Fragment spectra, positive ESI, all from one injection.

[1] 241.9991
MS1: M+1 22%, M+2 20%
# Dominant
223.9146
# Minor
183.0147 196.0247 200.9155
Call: Likely inorganic or metal-containing ion. Elutes at 9.8 min. Energy setting: 35.

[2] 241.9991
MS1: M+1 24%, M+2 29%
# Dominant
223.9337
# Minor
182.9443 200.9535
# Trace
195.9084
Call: Likely inorganic or metal-containing ion. A better scan would help confirm this. Elutes at 9.9 min. Energy setting: 35.

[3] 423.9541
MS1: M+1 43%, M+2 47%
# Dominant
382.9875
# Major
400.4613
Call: Likely inorganic or metal-containing ion. A better scan would help confirm this. Elutes at 9.9 min. Energy setting: 35.

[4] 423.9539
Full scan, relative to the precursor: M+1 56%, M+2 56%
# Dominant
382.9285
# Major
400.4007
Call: Likely inorganic or metal-containing ion. Elutes at 9.9 min. Energy setting: 35.

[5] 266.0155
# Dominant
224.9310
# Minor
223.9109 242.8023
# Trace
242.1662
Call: Likely inorganic or metal-containing ion. The spectrum may be mixed. Elutes at 9.9 min. Energy setting: 35.

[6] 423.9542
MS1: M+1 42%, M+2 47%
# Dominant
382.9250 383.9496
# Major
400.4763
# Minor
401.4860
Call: Likely inorganic or metal-containing ion. Elutes at 10.0 min. Energy setting: 35.

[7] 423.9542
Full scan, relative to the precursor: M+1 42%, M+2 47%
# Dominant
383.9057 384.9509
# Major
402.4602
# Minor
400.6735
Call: Likely inorganic or metal-containing ion. Elutes at 10.0 min. Energy setting: 35.

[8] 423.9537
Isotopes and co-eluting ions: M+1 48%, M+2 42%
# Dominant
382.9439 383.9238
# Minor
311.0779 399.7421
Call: Likely inorganic or metal-containing ion. Elutes at 10.0 min. Energy setting: 35.

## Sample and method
Listed for the study as a whole: Petroselinum crispum, blank sample
Instrument: LTQ-FT (Thermo Fisher Scientific)
Run details: treatment: cultivation shelf grown; tissue: root; cultivar: Paramount; organism: Petroselinum crispum
Title: LC-MS analysis of parsley
